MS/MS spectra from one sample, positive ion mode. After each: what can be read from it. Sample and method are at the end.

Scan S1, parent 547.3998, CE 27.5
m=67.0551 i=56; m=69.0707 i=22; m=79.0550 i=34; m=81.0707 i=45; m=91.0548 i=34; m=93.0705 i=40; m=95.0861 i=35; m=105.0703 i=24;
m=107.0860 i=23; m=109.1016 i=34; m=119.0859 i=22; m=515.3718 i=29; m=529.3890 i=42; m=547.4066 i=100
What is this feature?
Neutral losses: H2O to 529.3890. Small ions: 119.0859 C9H11+, 109.1016 C8H13+, 107.0860 C8H11+, 105.0703 C8H9+, 95.0861 C7H11+, 93.0705 C7H9+, 91.0548 C7H7+, 81.0707 C6H9+. No formula scored well. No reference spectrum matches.

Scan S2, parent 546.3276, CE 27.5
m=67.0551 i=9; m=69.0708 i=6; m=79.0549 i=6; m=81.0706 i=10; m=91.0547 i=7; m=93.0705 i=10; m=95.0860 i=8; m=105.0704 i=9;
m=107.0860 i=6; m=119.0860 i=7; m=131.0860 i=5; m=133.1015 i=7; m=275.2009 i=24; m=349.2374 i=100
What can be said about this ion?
Ion C27H48NO10+, likely [M+NH4]+ of C27H44O10; structure open. Estimated probability 0.90.
Peaks: 67.0551 C5H7+ | 69.0708 C5H9+ | 79.0549 C6H7+ | 81.0706 C6H9+ | 91.0547 C7H7+ | 93.0705 C7H9+ | 95.0860 C7H11+ | 105.0704 C8H9+ | 107.0860 C8H11+ | 119.0860 C9H11+ | 131.0860 C10H11+ | 133.1015 C10H13+ | 275.2009 C18H27O2+ | 349.2374 C21H33O4+ (C6H15NO6 lost)

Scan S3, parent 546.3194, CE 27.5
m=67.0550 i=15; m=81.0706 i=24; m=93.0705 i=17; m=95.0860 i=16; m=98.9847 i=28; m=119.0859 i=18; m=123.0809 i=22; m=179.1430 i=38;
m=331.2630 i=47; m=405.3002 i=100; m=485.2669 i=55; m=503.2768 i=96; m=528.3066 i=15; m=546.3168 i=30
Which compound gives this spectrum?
Ion C27H49NO8P+, likely [M+H]+ of C27H48NO8P; structure open. Estimated probability 0.89.
Peaks: 67.0550 C5H7+ | 81.0706 C6H9+ | 93.0705 C7H9+ | 95.0860 C7H11+ | 98.9847 H4O4P+ | 119.0859 C9H11+ | 123.0809 C8H11O+ | 179.1430 C12H19O+ | 331.2630 C22H35O2+ | 405.3002 C25H41O4+ (C2H8NO4P lost) | 485.2669 C25H42O7P+ (C2H7NO lost) | 503.2768 C25H44O8P+ (C2H5N lost) | 546.3168 precursor
Structure candidates for C27H48NO8P [M+H]+, most likely first: CCCCCc1oc(C=CCCCCCCCCC(=O)OCC(O)COP(=O)(O)OCCN)c(C)c1C (in silico) (0.14) | CCCCCc1oc(C=CCCCCCCCCC(=O)OC(CO)COP(=O)(O)OCCN)c(C)c1C (in silico) (0.03) | not listed (0.83)

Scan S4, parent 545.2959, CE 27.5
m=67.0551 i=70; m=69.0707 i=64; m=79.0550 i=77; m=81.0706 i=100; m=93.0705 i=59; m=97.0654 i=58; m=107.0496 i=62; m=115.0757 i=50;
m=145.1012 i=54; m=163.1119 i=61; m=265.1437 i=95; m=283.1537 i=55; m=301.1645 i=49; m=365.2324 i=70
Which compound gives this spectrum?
Ion C27H45O11+, likely [M+H]+ of C27H44O11; structure open. Estimated probability 0.82.
Peaks: 67.0551 C5H7+ | 69.0707 C5H9+ | 79.0550 C6H7+ | 81.0706 C6H9+ | 93.0705 C7H9+ | 97.0654 C6H9O+ | 107.0496 C7H7O+ | 115.0757 C6H11O2+ | 145.1012 C11H13+ | 163.1119 C11H15O+ | 265.1437 C15H21O4+ | 283.1537 C15H23O5+ | 301.1645 C15H25O6+ | 365.2324 C21H33O5+ (C6H12O6 lost)

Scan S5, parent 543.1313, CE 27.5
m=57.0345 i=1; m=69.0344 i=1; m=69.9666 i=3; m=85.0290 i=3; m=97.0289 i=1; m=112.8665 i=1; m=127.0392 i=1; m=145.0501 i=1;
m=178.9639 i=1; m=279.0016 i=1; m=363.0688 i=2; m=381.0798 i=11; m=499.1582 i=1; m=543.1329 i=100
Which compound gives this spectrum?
Ion C21H28NaO15+, likely [M+Na]+ of C21H28O15; structure open. Estimated probability 0.88.
Peaks: 57.0345 C3H5O+ | 69.0344 C4H5O+ | 85.0290 C4H5O2+ | 97.0289 C5H5O2+ | 127.0392 C6H7O3+ | 145.0501 C6H9O4+ | 363.0688 C15H16NaO9+ (C6H12O6 lost) | 381.0798 C15H18NaO10+ (C6H10O5 lost) | 543.1329 precursor

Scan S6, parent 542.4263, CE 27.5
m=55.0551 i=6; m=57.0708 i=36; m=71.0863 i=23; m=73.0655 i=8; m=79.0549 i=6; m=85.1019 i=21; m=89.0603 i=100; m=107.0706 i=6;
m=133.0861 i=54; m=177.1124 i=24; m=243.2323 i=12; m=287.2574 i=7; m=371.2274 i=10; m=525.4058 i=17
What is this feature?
[M+NH4]+ of C27H56O9; a weak lead is CCCCCCCCCCCOCCOCCOCCOCCOCCOCCOCCOCCO or something close to it. Estimated probability 0.51.
Peaks: 55.0551 C4H7+ | 57.0708 C4H9+ | 71.0863 C5H11+ | 73.0655 C4H9O+ | 79.0549 C6H7+ | 85.1019 C6H13+ | 89.0603 C4H9O2+ | 107.0706 C4H11O3+ | 133.0861 C6H13O3+ | 177.1124 C8H17O4+ | 243.2323 C15H31O2+ | 371.2274 C16H35O9+ (C11H25N lost)
Structure candidates for C27H56O9 [M+NH4]+, most likely first: CCCCCCCCCCCOCCOCCOCCOCCOCCOCCOCCOCCO (0.42) | not listed (0.58)

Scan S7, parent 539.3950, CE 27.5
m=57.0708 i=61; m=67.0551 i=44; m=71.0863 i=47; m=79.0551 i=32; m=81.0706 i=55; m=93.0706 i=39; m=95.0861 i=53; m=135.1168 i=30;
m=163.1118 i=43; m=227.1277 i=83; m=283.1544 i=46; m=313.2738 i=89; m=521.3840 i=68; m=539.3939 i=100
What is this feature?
Tentative composition C31H55O7+.
Peaks: 57.0708 C4H9+ | 67.0551 C5H7+ | 71.0863 C5H11+ | 79.0551 C6H7+ | 81.0706 C6H9+ | 93.0706 C7H9+ | 95.0861 C7H11+ | 135.1168 C10H15+ | 163.1118 C11H15O+ | 227.1277 C12H19O4+ | 283.1544 C15H23O5+ | 313.2738 C19H37O3+ | 521.3840 C31H53O6+ (H2O lost) | 539.3939 precursor

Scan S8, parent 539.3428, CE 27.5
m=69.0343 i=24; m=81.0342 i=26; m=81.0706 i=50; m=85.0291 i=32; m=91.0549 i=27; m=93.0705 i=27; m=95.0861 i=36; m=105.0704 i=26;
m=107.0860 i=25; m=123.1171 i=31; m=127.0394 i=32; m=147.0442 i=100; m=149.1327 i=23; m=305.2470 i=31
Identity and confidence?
Small ions: 149.1327 C11H17+, 127.0394 C6H7O3+, 123.1171 C9H15+, 107.0860 C8H11+, 105.0704 C8H9+, 95.0861 C7H11+, 93.0705 C7H9+, 91.0549 C7H7+, 85.0291 C4H5O2+, 81.0706 C6H9+, 81.0342 C5H5O+. No formula scored well. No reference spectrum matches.

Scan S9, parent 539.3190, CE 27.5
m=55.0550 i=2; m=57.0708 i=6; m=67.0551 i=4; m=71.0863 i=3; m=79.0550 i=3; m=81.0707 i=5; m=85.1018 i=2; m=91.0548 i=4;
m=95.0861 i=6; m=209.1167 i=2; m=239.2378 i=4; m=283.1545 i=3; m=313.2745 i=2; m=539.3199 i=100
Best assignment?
Small ions: 95.0861 C7H11+, 91.0548 C7H7+, 85.1018 C6H13+, 79.0550 C6H7+, 71.0863 C5H11+. No formula scored well. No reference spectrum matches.

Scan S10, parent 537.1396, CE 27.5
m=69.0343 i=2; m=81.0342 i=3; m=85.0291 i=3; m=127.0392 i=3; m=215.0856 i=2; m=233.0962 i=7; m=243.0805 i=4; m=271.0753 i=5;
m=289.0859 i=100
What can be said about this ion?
Formula candidates: C28H25O11+ (score 0.87, explains 92%). Under C28H25O11+: main product ions: 289.0859 C19H13O3+, 271.0753 C19H11O2+, 233.0962 C17H13O+. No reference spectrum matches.

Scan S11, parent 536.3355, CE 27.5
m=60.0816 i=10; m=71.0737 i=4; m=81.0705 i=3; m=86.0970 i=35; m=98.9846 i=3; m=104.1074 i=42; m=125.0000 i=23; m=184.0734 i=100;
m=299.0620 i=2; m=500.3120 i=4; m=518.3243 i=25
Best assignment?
Tentatively the lipid LPC 18:2;O (C26H50NO8P, [M+H]+). Estimated probability 0.94.
Peaks: 60.0816 C3H10N+ | 86.0970 C5H12N+ | 104.1074 C5H14NO+ | 125.0000 C2H6O4P+ | 184.0734 C5H15NO4P+ | 518.3243 C26H49NO7P+ (H2O lost)

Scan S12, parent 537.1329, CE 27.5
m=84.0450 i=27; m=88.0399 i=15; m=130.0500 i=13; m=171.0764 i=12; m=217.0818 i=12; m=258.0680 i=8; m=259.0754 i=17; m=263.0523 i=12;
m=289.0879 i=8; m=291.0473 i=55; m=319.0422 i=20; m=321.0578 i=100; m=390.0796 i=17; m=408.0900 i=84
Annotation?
Neutral losses: C5H7NO3 to 408.0900. Small ions: 171.0764 C7H11N2O3+, 130.0500 C5H8NO3+, 88.0399 C3H6NO2+, 84.0450 C4H6NO+. Formula candidates: C27H25N2O8S+ (score 0.14, explains 97%); C19H21N8O11+ (score 0.11, explains 100%); C21H26N2NaO13+ (score 0.11, explains 100%). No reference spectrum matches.

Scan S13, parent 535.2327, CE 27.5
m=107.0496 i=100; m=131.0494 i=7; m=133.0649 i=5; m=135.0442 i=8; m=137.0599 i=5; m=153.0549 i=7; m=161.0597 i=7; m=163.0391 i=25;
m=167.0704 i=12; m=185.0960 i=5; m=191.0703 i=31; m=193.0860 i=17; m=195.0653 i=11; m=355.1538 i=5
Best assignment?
Tentative composition C31H35O8+. Estimated probability 0.76.
Peaks: 107.0496 C7H7O+ | 131.0494 C9H7O+ | 133.0649 C9H9O+ | 135.0442 C8H7O2+ | 137.0599 C8H9O2+ | 153.0549 C8H9O3+ | 161.0597 C10H9O2+ | 163.0391 C9H7O3+ | 167.0704 C9H11O3+ | 185.0960 C13H13O+ | 191.0703 C11H11O3+ | 193.0860 C11H13O3+ | 195.0653 C10H11O4+ | 355.1538 C21H23O5+ (C10H12O3 lost)

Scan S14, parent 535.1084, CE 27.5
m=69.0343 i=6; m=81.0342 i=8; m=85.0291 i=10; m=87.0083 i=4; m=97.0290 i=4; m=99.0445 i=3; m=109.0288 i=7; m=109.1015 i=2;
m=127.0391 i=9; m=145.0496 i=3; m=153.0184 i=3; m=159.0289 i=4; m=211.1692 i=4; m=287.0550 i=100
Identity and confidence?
[M+H]+ of C24H22O14; probably UNII-Y21Y84KXUM, O=C(O)CC(=O)OCC1OC(Oc2c(-c3ccc(O)cc3)oc3cc(O)cc(O)c3c2=O)C(O)C(O)C1O or a near isomer. Estimated probability 0.75.
Peaks: 69.0343 C4H5O+ | 81.0342 C5H5O+ | 85.0291 C4H5O2+ | 87.0083 C3H3O3+ | 109.0288 C6H5O2+ | 127.0391 C6H7O3+ | 159.0289 C6H7O5+ | 287.0550 C15H11O6+
Structure candidates for C24H22O14 [M+H]+, most likely first: UNII-Y21Y84KXUM, O=C(O)CC(=O)OCC1OC(Oc2c(-c3ccc(O)cc3)oc3cc(O)cc(O)c3c2=O)C(O)C(O)C1O (0.75) | not listed (0.25)

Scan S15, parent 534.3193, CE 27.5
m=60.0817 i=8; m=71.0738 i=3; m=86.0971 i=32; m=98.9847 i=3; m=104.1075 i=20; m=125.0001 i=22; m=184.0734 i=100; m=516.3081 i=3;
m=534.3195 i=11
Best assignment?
Likely the lipid PC 18:2 (C26H48NO8P, [M+H]+). Estimated probability 0.72.
Peaks: 60.0817 C3H10N+ | 86.0971 C5H12N+ | 104.1075 C5H14NO+ | 125.0001 C2H6O4P+ | 184.0734 C5H15NO4P+ | 534.3195 precursor

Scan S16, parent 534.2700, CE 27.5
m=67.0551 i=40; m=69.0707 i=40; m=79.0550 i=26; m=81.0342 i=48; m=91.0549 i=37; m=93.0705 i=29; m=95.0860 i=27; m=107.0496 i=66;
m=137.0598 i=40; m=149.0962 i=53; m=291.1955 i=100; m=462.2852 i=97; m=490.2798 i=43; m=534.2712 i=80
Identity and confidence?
Tentative composition C28H40NO9+. Estimated probability 0.79.
Peaks: 67.0551 C5H7+ | 69.0707 C5H9+ | 79.0550 C6H7+ | 81.0342 C5H5O+ | 91.0549 C7H7+ | 93.0705 C7H9+ | 95.0860 C7H11+ | 107.0496 C7H7O+ | 137.0598 C8H9O2+ | 149.0962 C10H13O+ | 291.1955 C18H27O3+ | 462.2852 C26H40NO6+ (C2O3 lost) | 490.2798 C27H40NO7+ (CO2 lost) | 534.2712 precursor

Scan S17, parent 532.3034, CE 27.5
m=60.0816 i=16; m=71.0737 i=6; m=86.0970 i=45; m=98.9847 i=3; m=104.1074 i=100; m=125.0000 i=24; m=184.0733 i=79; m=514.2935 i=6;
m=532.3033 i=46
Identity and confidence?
Tentatively the lipid PC 18:3 (C26H46NO8P, [M+H]+). Estimated probability 0.51.
Peaks: 60.0816 C3H10N+ | 86.0970 C5H12N+ | 104.1074 C5H14NO+ | 125.0000 C2H6O4P+ | 184.0733 C5H15NO4P+ | 514.2935 C26H45NO7P+ (H2O lost) | 532.3033 precursor

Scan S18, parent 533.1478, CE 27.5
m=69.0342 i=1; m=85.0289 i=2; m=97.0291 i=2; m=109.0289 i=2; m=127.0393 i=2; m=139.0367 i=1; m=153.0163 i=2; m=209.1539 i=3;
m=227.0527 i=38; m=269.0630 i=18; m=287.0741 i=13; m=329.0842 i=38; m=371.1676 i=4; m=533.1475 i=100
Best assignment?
Ion C20H30NaO15+, likely [M+Na]+ of C20H30O15; structure open. Likely class: Carboxylic acids and derivatives. Estimated probability 0.78.
Peaks: 85.0289 C4H5O2+ | 97.0291 C5H5O2+ | 109.0289 C6H5O2+ | 127.0393 C6H7O3+ | 153.0163 C5H6NaO4+ | 209.1539 C13H21O2+ | 227.0527 C8H12NaO6+ | 269.0630 C10H14NaO7+ | 287.0741 C10H16NaO8+ | 329.0842 C12H18NaO9+ | 371.1676 C16H28NaO8+ (C4H2O7 lost) | 533.1475 precursor
Structure candidates for C20H30O15 [M+Na]+, most likely first: CC(=O)OCC1OC(OC2(COC(C)=O)OC(CO)C(O)C2O)C(OC(C)=O)C(O)C1OC(C)=O (0.10) | CC(=O)OCC1OC(OC2(COC(C)=O)OC(CO)C(O)C2O)C(OC(C)=O)C(OC(C)=O)C1O (0.10) | not listed (0.80)

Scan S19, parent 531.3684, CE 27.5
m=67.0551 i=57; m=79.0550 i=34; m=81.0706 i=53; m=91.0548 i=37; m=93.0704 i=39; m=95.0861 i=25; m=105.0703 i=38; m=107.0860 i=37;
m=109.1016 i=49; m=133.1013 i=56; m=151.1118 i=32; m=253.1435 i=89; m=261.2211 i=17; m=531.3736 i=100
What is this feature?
Small ions: 151.1118 C10H15O+, 133.1013 C10H13+, 109.1016 C8H13+, 107.0860 C8H11+, 105.0703 C8H9+, 95.0861 C7H11+, 93.0704 C7H9+, 91.0548 C7H7+, 81.0706 C6H9+, 79.0550 C6H7+. No formula scored well. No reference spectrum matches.

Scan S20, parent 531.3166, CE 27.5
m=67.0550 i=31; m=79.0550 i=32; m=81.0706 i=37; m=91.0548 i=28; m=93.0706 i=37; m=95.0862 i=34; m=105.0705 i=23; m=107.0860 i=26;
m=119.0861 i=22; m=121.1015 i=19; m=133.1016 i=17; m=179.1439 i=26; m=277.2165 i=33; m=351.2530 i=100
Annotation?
Tentatively the lipid MGMG 18:3;O (C27H46O10, [M+H]+). Estimated probability 0.54.
Peaks: 67.0550 C5H7+ | 79.0550 C6H7+ | 81.0706 C6H9+ | 91.0548 C7H7+ | 93.0706 C7H9+ | 95.0862 C7H11+ | 105.0705 C8H9+ | 107.0860 C8H11+ | 119.0861 C9H11+ | 121.1015 C9H13+ | 133.1016 C10H13+ | 179.1439 C12H19O+ | 277.2165 C18H29O2+ | 351.2530 C21H35O4+ (C6H12O6 lost)

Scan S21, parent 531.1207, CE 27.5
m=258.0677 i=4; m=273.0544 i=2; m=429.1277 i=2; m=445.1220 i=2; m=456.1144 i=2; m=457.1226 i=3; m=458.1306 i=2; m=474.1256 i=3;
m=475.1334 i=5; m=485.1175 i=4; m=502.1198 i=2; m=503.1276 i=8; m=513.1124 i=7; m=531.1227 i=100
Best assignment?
Neutral losses: H2O to 513.1124, CO to 503.1276, CH2O2 to 485.1175, C2H2O3 to 457.1226. Formula candidates: C30H24ClO7+ (score 0.23, explains 96%). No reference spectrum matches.

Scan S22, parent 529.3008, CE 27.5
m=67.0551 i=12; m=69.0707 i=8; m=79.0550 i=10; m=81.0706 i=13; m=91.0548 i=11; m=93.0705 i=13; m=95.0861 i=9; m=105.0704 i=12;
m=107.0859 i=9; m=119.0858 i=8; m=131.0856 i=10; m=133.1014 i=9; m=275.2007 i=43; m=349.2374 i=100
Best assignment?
Ion C27H45O10+, likely [M+H]+ of C27H44O10; structure open. Estimated probability 0.80.
Peaks: 67.0551 C5H7+ | 69.0707 C5H9+ | 79.0550 C6H7+ | 81.0706 C6H9+ | 91.0548 C7H7+ | 93.0705 C7H9+ | 95.0861 C7H11+ | 105.0704 C8H9+ | 107.0859 C8H11+ | 119.0858 C9H11+ | 131.0856 C10H11+ | 133.1014 C10H13+ | 275.2007 C18H27O2+ | 349.2374 C21H33O4+ (C6H12O6 lost)

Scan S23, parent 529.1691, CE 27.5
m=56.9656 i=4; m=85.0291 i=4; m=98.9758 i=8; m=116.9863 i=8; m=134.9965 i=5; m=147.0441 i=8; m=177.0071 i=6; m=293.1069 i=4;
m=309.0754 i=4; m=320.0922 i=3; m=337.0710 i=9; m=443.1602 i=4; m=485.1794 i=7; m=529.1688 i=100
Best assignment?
Neutral losses: CO2 to 485.1794. Small ions: 85.0291 C4H5O2+. No formula scored well. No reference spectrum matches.

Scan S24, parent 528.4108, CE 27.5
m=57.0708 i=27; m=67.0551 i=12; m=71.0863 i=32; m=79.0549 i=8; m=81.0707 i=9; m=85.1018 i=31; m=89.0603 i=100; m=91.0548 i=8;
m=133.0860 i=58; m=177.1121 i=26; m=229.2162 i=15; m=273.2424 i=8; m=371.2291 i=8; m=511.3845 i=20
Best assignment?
[M+NH4]+ of C26H54O9; a weak lead is CCCCCCCCCCOCCOCCOCCOCCOCCOCCOCCOCCO or something close to it. Likely class: Organooxygen compounds. Estimated probability 0.69.
Peaks: 57.0708 C4H9+ | 67.0551 C5H7+ | 71.0863 C5H11+ | 79.0549 C6H7+ | 81.0707 C6H9+ | 85.1018 C6H13+ | 89.0603 C4H9O2+ | 91.0548 C7H7+ | 133.0860 C6H13O3+ | 177.1121 C8H17O4+ | 229.2162 C14H29O2+ | 273.2424 C16H33O3+ | 371.2291 C16H35O9+ (C10H23N lost) | 511.3845 C26H55O9+ (NH3 lost)
Structure candidates for C26H54O9 [M+NH4]+, most likely first: CCCCCCCCCCOCCOCCOCCOCCOCCOCCOCCOCCO (0.69) | not listed (0.31)

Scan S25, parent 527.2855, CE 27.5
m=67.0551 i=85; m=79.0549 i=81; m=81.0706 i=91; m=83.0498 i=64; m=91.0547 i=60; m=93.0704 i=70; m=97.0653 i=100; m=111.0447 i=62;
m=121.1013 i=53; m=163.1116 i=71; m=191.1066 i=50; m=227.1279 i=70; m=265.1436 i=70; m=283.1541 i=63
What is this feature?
Tentative composition C27H43O10+. Estimated probability 0.61.
Peaks: 67.0551 C5H7+ | 79.0549 C6H7+ | 81.0706 C6H9+ | 83.0498 C5H7O+ | 91.0547 C7H7+ | 93.0704 C7H9+ | 97.0653 C6H9O+ | 111.0447 C6H7O2+ | 121.1013 C9H13+ | 163.1116 C11H15O+ | 191.1066 C12H15O2+ | 227.1279 C12H19O4+ | 265.1436 C15H21O4+ | 283.1541 C15H23O5+

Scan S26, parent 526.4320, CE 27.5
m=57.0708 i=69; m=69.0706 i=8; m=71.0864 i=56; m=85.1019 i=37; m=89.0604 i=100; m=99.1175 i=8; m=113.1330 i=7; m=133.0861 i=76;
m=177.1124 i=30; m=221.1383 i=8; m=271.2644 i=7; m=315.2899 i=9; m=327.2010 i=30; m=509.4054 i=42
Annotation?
[M+NH4]+ of C27H56O8; a weak lead is CCCCCCCCCCCCCOCCOCCOCCOCCOCCOCCOCCO or something close to it. Estimated probability 0.68.
Peaks: 57.0708 C4H9+ | 69.0706 C5H9+ | 71.0864 C5H11+ | 85.1019 C6H13+ | 99.1175 C7H15+ | 113.1330 C8H17+ | 271.2644 C17H35O2+ | 327.2010 C14H31O8+ (C13H29N lost) | 509.4054 C27H57O8+ (NH3 lost)
Structure candidates for C27H56O8 [M+NH4]+, most likely first: CCCCCCCCCCCCCOCCOCCOCCOCCOCCOCCOCCO (0.68) | CC(C)CCCCCCCCCCOCCOCCOCCOCCOCCOCCOCCO (0.04) | not listed (0.28)

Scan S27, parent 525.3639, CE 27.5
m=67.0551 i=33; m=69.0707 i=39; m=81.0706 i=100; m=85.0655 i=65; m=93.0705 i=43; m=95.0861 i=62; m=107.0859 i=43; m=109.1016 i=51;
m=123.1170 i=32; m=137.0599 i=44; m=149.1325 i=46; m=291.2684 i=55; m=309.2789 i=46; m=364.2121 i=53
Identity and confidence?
Small ions: 149.1325 C11H17+, 123.1170 C9H15+, 109.1016 C8H13+, 107.0859 C8H11+, 95.0861 C7H11+, 93.0705 C7H9+, 85.0655 C5H9O+, 81.0706 C6H9+. No formula scored well. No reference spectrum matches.

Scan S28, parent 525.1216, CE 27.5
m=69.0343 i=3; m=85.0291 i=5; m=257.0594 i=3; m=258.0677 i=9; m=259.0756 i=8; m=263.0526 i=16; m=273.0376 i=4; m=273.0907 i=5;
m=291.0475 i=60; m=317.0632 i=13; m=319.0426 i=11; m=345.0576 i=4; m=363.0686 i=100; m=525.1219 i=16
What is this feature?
Ion C21H26NaO14+, likely [M+Na]+ of C21H26O14; structure open. Estimated probability 0.79.
Peaks: 85.0291 C4H5O2+ | 259.0756 C18H11O2+ | 263.0526 C11H12NaO6+ | 273.0376 C12H10NaO6+ | 273.0907 C19H13O2+ | 291.0475 C12H12NaO7+ | 317.0632 C14H14NaO7+ | 319.0426 C13H12NaO8+ | 363.0686 C15H16NaO9+ (C6H10O5 lost) | 525.1219 precursor

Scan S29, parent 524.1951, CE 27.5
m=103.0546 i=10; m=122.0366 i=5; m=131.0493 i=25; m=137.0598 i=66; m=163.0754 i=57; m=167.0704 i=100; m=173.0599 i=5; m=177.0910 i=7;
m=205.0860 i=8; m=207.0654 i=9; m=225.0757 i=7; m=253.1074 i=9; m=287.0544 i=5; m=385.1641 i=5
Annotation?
Small ions: 103.0546 C8H7+. Formula candidates: C25H34NO9S+ (score 0.48, explains 94%). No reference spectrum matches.

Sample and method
Study organism: Musa balbisiana
Acquired on: Q Exactive
Study: Reference metabolome of Musa balbisiana, several tissues, redundant spectra removed
